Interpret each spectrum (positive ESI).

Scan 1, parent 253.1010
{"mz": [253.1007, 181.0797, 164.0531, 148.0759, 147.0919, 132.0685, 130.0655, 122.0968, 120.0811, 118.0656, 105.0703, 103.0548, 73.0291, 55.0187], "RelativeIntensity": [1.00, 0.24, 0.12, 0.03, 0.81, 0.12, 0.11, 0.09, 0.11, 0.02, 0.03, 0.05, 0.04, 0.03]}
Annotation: Ion C12H17N2O2S+, likely [M+H]+ of C12H16N2O2S; structure open. Likely class: Benzene and substituted derivatives. (p = 0.89). Elutes at 132 s.
Chance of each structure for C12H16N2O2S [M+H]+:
  Cc1cccc(C)c1N=C(N)SCCC(=O)O (in silico) 17%
  not listed 83%
Peaks:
  253.1007 = precursor
  181.0797 = C9H13N2S+ (loss of C3H4O2)
  164.0531 = C9H10NS+ (loss of C3H7NO2)
  147.0919 = C9H11N2+
  132.0685 = C8H8N2+•
  130.0655 = C9H8N+
  122.0968 = C8H12N+
  120.0811 = C8H10N+
  103.0548 = C8H7+
  73.0291 = C3H5O2+

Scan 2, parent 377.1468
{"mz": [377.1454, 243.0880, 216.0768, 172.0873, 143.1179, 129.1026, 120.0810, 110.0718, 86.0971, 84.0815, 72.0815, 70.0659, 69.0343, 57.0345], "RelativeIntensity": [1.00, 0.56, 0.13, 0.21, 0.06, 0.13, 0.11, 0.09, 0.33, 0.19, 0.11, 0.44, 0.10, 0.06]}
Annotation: Likely Riboflavin, Cc1cc2nc3c(=O)[nH]c(=O)nc-3n(CC(O)C(O)C(O)CO)c2cc1C (C17H20N4O6, [M+H]+). (p = 0.88). Elutes at 134 s.
Chance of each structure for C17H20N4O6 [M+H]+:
  Riboflavin, Cc1cc2nc3c(=O)[nH]c(=O)nc-3n(CC(O)C(O)C(O)CO)c2cc1C 88%
  not listed 12%
Peaks:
  377.1454 = precursor
  172.0873 = C10H10N3+
  143.1179 = C7H15N2O+
  129.1026 = C6H13N2O+
  120.0810 = C8H10N+
  110.0718 = C5H8N3+
  86.0971 = C5H12N+
  84.0815 = C5H10N+
  72.0815 = C4H10N+
  70.0659 = C4H8N+
  69.0343 = C4H5O+
  57.0345 = C3H5O+

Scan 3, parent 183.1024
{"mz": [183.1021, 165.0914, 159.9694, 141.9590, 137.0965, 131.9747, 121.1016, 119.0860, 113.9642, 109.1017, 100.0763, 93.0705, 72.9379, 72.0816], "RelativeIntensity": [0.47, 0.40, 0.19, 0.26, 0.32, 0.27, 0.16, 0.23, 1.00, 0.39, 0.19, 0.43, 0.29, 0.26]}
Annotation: Ion C10H15O3+, likely [M+H]+ of C10H14O3; structure open. Much of the strong signal is not assigned to this ion. Elutes at 134 s.

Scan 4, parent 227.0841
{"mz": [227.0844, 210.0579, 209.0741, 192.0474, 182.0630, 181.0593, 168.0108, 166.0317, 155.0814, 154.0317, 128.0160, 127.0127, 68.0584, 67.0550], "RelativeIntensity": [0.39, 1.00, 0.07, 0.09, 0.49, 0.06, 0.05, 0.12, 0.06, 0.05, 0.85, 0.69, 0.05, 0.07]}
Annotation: Probably not a sample metabolite as such: iron adduct ion, FeC9H19N2O+. (p = 0.84). Elutes at 134 s.

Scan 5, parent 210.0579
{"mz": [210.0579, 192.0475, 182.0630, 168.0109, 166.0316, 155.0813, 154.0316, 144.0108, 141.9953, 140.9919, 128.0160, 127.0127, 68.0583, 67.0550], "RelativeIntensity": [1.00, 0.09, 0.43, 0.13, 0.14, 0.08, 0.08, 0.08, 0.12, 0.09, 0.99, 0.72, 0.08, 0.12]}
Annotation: Probably not a sample metabolite as such: iron adduct ion, FeC9H16NO+. (p = 0.92). Elutes at 134 s.

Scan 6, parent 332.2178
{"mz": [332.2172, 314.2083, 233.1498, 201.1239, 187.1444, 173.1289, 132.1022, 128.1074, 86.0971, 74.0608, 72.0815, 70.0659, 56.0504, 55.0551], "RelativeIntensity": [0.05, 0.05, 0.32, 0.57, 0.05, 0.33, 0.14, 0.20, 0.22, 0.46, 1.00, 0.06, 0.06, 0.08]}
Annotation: Ion C15H30N3O5+, likely [M+H]+ of C15H29N3O5; structure open. (p = 0.97). Elutes at 135 s.
Chance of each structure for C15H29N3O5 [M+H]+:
  Leu-Thr-Val, CC(C)CC(N)C(=O)NC(C(=O)NC(C(=O)O)C(C)C)C(C)O 7%
  Val-Thr-Leu, CC(C)CC(NC(=O)C(NC(=O)C(N)C(C)C)C(C)O)C(=O)O 7%
  not listed 86%
Peaks:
  332.2172 = precursor
  314.2083 = C15H28N3O4+ (loss of H2O)
  233.1498 = C10H21N2O4+ (loss of C5H9NO)
  201.1239 = C9H17N2O3+
  187.1444 = C9H19N2O2+
  173.1289 = C8H17N2O2+
  132.1022 = C6H14NO2+
  128.1074 = C7H14NO+
  86.0971 = C5H12N+
  74.0608 = C3H8NO+
  72.0815 = C4H10N+
  70.0659 = C4H8N+
  56.0504 = C3H6N+
  55.0551 = C4H7+

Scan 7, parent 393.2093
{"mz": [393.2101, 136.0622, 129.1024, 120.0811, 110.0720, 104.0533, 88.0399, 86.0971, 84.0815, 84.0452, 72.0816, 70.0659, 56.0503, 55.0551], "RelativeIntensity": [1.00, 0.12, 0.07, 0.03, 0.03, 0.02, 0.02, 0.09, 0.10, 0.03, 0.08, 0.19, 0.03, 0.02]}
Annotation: Low-mass fragments fit 136.0622 C5H6N5+, 120.0811 C8H10N+, 110.0720 C5H8N3+, 88.0399 C3H6NO2+, 86.0971 C5H12N+, 84.0815 C5H10N+, 84.0452 C4H6NO+, 72.0816 C4H10N+, 70.0659 C4H8N+, 56.0503 C3H6N+, 55.0551 C4H7+. Commonly read as 136.0622 (protonated adenine), 110.0720 (histidine immonium), 86.0971 (leucine or isoleucine immonium), though other structures fit. Tentative formulas, best first: C14H29N6O7+ (score 0.20, explains 94%). Elutes at 135 s.

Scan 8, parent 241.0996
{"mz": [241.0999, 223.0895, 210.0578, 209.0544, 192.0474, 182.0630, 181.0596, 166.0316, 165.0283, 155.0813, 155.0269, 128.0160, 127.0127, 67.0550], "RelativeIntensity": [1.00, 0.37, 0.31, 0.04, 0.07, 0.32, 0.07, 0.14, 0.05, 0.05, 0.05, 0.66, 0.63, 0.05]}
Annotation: Probably not a sample metabolite as such: iron adduct ion, FeC10H21N2O+. (p = 0.90). Elutes at 135 s.

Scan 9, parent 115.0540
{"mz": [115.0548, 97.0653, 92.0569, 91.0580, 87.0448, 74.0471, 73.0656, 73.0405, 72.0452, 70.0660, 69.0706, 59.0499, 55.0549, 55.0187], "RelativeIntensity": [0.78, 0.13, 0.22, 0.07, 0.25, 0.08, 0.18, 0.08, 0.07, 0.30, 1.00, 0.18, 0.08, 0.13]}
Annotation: Unknown. Elutes at 135 s.

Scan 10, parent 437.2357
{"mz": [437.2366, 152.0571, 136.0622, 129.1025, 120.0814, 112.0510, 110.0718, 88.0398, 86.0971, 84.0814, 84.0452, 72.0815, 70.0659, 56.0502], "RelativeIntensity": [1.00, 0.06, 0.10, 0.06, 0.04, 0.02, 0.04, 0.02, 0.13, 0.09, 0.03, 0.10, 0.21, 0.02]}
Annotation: Low-mass fragments fit 136.0622 C5H6N5+, 120.0814 C8H10N+, 112.0510 C4H6N3O+, 110.0718 C5H8N3+, 88.0398 C3H6NO2+, 86.0971 C5H12N+, 84.0814 C5H10N+, 84.0452 C4H6NO+, 72.0815 C4H10N+, 70.0659 C4H8N+, 56.0502 C3H6N+. Commonly read as 136.0622 (protonated adenine), 120.0814 (phenylalanine immonium), 110.0718 (histidine immonium), though other structures fit. Elutes at 136 s.

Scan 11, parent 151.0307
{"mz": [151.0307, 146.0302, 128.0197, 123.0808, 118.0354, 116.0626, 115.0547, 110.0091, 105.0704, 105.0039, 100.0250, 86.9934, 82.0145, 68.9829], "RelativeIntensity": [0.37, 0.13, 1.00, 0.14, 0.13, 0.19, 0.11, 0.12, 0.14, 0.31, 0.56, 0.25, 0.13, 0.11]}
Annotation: Composition C9H8Cl+; not identified further. This scan alone may not settle the call. Much of the strong signal is not assigned to this ion. Elutes at 137 s.

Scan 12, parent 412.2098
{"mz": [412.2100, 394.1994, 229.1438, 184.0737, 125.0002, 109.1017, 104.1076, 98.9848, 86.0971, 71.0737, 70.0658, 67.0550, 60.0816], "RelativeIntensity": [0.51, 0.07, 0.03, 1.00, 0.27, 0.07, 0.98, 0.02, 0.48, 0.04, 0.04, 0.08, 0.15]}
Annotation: Tentatively the lipid LPC 9:1;O (C17H34NO8P, [M+H]+). (p = 0.76). Elutes at 138 s.
Peaks:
  412.2100 = precursor
  394.1994 = C17H33NO7P+ (loss of H2O)
  184.0737 = C5H15NO4P+
  125.0002 = C2H6O4P+
  109.1017 = C8H13+
  104.1076 = C5H14NO+
  86.0971 = C5H12N+
  67.0550 = C5H7+
  60.0816 = C3H10N+

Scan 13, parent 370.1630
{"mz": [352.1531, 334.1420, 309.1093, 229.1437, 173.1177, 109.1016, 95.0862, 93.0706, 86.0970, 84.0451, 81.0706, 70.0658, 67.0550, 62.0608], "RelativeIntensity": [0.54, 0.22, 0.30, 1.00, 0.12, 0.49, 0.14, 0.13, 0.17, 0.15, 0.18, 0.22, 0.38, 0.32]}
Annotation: Tentatively the lipid LPE 9:1;O (C14H28NO8P, [M+H]+). (p = 0.91). Elutes at 139 s.
Peaks:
  352.1531 = C14H27NO7P+ (loss of H2O)
  334.1420 = C14H25NO6P+ (loss of 2 H2O)
  229.1437 = C12H21O4+
  173.1177 = C9H17O3+
  109.1016 = C8H13+
  95.0862 = C7H11+
  93.0706 = C7H9+
  86.0970 = C5H12N+
  84.0451 = C4H6NO+
  81.0706 = C6H9+
  70.0658 = C4H8N+
  67.0550 = C5H7+
  62.0608 = C2H8NO+

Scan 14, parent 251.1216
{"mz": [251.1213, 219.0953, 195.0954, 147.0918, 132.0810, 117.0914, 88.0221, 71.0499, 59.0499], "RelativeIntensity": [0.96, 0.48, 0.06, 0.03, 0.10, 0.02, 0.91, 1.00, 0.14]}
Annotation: Tentative formulas, best first: C13H19N2OS+ (score 0.54, explains 96%). If right, neutral C13H18N2OS, [M+H]+. Under C13H19N2OS+: assigned ions: 219.0953 C12H15N2S+, 195.0954 C10H15N2S+, 132.0810 C9H10N+, 88.0221 C3H6NS+, 71.0499 C4H7O+, 59.0499 C3H7O+. Elutes at 142 s.

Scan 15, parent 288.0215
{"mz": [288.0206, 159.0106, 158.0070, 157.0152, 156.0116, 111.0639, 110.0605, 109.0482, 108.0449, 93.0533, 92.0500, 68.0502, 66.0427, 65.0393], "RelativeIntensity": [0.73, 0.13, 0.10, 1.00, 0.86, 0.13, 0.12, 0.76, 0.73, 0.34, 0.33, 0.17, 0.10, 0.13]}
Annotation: Ion formula probably C10H11ClN3O3S+. This scan alone may not settle the call. (p = 0.71). Elutes at 143 s.
Chance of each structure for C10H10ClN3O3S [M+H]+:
  Cc1onc(NS(=O)(=O)c2ccc(N)cc2)c1Cl 45%
  not listed 55%
Peaks:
  288.0206 = precursor
  159.0106 = C4H5N3O2S+•
  156.0116 = C6H6NO2S+
  110.0605 = C6H8NO+
  108.0449 = C6H6NO+
  92.0500 = C6H6N+
  68.0502 = C4H6N+
  65.0393 = C5H5+

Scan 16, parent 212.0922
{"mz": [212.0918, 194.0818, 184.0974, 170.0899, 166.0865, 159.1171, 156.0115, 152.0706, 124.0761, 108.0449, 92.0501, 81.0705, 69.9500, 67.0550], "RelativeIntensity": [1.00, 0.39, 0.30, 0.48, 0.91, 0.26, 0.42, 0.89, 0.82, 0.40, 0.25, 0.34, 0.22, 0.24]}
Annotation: Ion C10H14NO4+, likely [M+H]+ of C10H13NO4; structure open. (p = 0.79). Elutes at 144 s.
Peaks:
  212.0918 = precursor
  194.0818 = C10H12NO3+ (loss of H2O)
  184.0974 = C9H14NO3+ (loss of CO)
  166.0865 = C9H12NO2+ (loss of CH2O2)
  152.0706 = C8H10NO2+ (loss of C2H4O2)
  124.0761 = C7H10NO+ (loss of C3H4O3)
  108.0449 = C6H6NO+
  92.0501 = C6H6N+
  81.0705 = C6H9+
  67.0550 = C5H7+

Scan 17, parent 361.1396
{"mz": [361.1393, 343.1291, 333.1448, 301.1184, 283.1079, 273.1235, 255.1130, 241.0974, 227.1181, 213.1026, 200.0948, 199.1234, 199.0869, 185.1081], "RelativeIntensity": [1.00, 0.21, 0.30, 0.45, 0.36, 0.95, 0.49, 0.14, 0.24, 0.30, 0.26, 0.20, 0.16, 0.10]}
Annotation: Ion C18H21N2O6+, likely [M+H]+ of C18H20N2O6; structure open. (p = 0.94). Elutes at 144 s.
Chance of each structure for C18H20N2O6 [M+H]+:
  CC1=C(CCC(=O)O)C(=Cc2[nH]c(C=O)c(C)c2CCC(=O)O)NC1=O (in silico) 9%
  Cc1c(-c2[nH]c(C=O)c(CCC(=O)O)c2C)[nH]c(C=O)c1CCC(=O)O (in silico) 3%
  Cc1c(C=O)[nH]c(-c2[nH]c(C=O)c(C)c2CCC(=O)O)c1CCC(=O)O (in silico) 3%
  not listed 85%
Peaks:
  361.1393 = precursor
  343.1291 = C18H19N2O5+ (loss of H2O)
  333.1448 = C17H21N2O5+ (loss of CO)
  255.1130 = C15H15N2O2+
  241.0974 = C14H13N2O2+
  227.1181 = C14H15N2O+
  213.1026 = C13H13N2O+
  200.0948 = C12H12N2O+•
  199.1234 = C13H15N2+
  199.0869 = C12H11N2O+
  185.1081 = C12H13N2+

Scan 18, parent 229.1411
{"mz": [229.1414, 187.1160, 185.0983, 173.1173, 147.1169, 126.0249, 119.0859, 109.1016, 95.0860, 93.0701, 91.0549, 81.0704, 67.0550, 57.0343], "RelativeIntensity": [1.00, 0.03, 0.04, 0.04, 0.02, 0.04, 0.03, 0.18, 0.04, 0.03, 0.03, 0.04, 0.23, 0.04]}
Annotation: No confident match or formula. Elutes at 145 s.

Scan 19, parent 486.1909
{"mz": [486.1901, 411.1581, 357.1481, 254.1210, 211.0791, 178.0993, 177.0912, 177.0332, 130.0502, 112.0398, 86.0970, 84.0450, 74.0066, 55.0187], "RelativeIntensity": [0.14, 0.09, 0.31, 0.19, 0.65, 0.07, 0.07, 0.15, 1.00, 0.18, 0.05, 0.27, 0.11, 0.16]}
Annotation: Ion formula probably C21H32N3O8S+. (p = 0.55). Elutes at 145 s.
Peaks:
  486.1901 = precursor
  211.0791 = C11H15O2S+
  178.0993 = C9H12N3O+
  177.0912 = C11H13O2+
  177.0332 = C5H9N2O3S+
  130.0502 = C5H8NO3+
  112.0398 = C5H6NO2+
  86.0970 = C5H12N+
  84.0450 = C4H6NO+
  74.0066 = C2H4NS+
  55.0187 = C3H3O+

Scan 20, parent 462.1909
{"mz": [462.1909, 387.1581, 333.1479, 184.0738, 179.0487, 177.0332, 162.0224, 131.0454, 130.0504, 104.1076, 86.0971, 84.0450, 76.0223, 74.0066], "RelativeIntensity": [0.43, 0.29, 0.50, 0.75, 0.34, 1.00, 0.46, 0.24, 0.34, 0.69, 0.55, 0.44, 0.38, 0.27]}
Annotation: Low-mass fragments fit 130.0504 C5H8NO3+, 104.1076 C5H14NO+, 86.0971 C5H12N+, 84.0450 C4H6NO+. Commonly read as 104.1076 (choline), 84.0450 (glutamate or glutamine fragment), though other structures fit. Elutes at 145 s.

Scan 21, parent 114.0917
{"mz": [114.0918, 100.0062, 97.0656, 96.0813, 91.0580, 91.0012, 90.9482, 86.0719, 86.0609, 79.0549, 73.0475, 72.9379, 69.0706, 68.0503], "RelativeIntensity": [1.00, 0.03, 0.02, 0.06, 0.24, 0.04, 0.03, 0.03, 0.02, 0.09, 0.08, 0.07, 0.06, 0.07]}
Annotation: Ion C6H12NO+, likely [M+H]+ of C6H11NO; structure open. Elutes at 146 s.

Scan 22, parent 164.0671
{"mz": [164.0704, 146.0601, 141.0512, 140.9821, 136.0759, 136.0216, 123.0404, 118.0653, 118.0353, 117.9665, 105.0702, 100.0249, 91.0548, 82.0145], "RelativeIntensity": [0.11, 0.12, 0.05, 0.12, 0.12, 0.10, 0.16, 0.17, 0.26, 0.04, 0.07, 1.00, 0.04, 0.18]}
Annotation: Low-mass fragments fit 105.0702 C8H9+. Elutes at 146 s.

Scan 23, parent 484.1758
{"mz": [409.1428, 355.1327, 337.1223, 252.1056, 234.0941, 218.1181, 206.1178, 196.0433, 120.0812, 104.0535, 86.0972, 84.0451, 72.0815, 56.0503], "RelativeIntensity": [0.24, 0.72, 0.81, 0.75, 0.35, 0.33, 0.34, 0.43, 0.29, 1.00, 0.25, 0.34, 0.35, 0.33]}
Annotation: Low-mass fragments fit 120.0812 C8H10N+, 86.0972 C5H12N+, 84.0451 C4H6NO+, 72.0815 C4H10N+, 56.0503 C3H6N+. Commonly read as 120.0812 (phenylalanine immonium), 86.0972 (leucine or isoleucine immonium), 84.0451 (glutamate or glutamine fragment), though other structures fit. Elutes at 147 s.

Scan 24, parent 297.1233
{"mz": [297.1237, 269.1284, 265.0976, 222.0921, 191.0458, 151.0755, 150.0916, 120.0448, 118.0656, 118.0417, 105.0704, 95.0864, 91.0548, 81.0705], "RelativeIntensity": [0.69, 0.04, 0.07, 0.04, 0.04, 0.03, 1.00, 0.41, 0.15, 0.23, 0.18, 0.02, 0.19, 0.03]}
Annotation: Ion C17H17N2O3+, likely [M+H]+ of C17H16N2O3; structure open. (p = 0.84). Elutes at 148 s.
Peaks:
  297.1237 = precursor
  265.0976 = C16H13N2O2+ (loss of CH4O)
  222.0921 = C15H12NO+ (loss of C2H5NO2)
  150.0916 = C9H12NO+
  120.0448 = C7H6NO+
  118.0656 = C8H8N+
  118.0417 = C8H6O+•
  105.0704 = C8H9+
  91.0548 = C7H7+

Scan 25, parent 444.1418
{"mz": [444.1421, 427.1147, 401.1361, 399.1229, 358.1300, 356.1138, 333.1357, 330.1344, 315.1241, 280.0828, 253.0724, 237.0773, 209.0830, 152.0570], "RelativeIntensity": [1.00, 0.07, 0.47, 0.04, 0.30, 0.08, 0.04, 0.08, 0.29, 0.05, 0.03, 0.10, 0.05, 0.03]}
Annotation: Likely metal adduct ion. (p = 0.58). Elutes at 148 s.

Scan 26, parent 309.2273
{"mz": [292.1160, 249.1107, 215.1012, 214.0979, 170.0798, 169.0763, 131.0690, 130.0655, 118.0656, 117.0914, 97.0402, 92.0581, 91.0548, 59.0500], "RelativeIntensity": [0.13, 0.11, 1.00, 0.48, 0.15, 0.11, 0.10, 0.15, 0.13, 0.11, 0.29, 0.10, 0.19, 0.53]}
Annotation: Ion formula probably C15H33O6+. Elutes at 148 s.

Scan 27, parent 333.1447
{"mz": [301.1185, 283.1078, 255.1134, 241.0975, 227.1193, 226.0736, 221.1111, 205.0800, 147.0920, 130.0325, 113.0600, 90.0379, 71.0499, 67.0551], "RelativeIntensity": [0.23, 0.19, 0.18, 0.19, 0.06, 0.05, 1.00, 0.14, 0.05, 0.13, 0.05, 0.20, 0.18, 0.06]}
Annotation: Composition C17H21N2O5+; not identified further. This scan alone may not settle the call. Elutes at 149 s.

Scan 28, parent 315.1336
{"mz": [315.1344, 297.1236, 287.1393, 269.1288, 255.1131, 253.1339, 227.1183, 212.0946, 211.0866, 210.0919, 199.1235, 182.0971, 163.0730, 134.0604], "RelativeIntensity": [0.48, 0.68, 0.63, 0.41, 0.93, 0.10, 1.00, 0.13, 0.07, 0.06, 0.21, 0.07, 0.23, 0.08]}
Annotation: Tentatively C=CC1=C(C)C(=O)NC1=Cc1[nH]c(C=O)c(CCC(=O)O)c1C or a related isomer (C17H18N2O4, [M+H]+). (p = 0.52). Elutes at 150 s.
Chance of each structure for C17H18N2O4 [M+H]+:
  C=CC1=C(C)C(=O)NC1=Cc1[nH]c(C=O)c(CCC(=O)O)c1C 41%
  C=CC1=C(C)C(=Cc2[nH]c(C=O)c(CCC(=O)O)c2C)NC1=O 23%
  not listed 36%
Peaks:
  315.1344 = precursor
  297.1236 = C17H17N2O3+ (loss of H2O)
  287.1393 = C16H19N2O3+ (loss of CO)
  269.1288 = C16H17N2O2+ (loss of CH2O2)
  255.1131 = C15H15N2O2+ (loss of C2H4O2)
  253.1339 = C16H17N2O+ (loss of CH2O3)
  227.1183 = C14H15N2O+ (loss of C3H4O3)
  212.0946 = C13H12N2O+•
  210.0919 = C14H12NO+
  199.1235 = C13H15N2+
  182.0971 = C13H12N+
  163.0730 = C5H11N2O4+
  134.0604 = C8H8NO+

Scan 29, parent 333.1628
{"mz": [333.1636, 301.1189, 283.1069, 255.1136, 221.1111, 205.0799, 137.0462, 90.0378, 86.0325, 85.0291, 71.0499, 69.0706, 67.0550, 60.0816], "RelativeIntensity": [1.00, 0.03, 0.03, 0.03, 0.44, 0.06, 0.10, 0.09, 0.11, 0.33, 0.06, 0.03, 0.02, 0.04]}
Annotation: Tentative formulas, best first: C18H25N2O2S+ (score 0.87, explains 73%). If right, neutral C18H24N2O2S, [M+H]+. Under C18H25N2O2S+: fragments: 255.1136 C15H15N2O2+, 221.1111 C12H17N2S+, 205.0799 C11H13N2S+, 90.0378 C3H8NS+, 85.0291 C4H5O2+, 71.0499 C4H7O+, 69.0706 C5H9+, 67.0550 C5H7+, 60.0816 C3H10N+. Elutes at 150 s.

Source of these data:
Organism: Mus musculus
Instrument: Q Exactive Plus
Preparation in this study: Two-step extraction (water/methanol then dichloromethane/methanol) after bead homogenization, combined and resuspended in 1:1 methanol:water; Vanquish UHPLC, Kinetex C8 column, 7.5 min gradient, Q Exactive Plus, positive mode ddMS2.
Sample: material: lung tissue; health: influenza; method: C8 reverse phase, positive polarity, ddMS2, Q Exactive Plus; treatment: influenza A virus infection; latitude and longitude as deposited: 35.19 N, 97.44 W; extract: methanol-water then dichloromethane-methanol
Dataset: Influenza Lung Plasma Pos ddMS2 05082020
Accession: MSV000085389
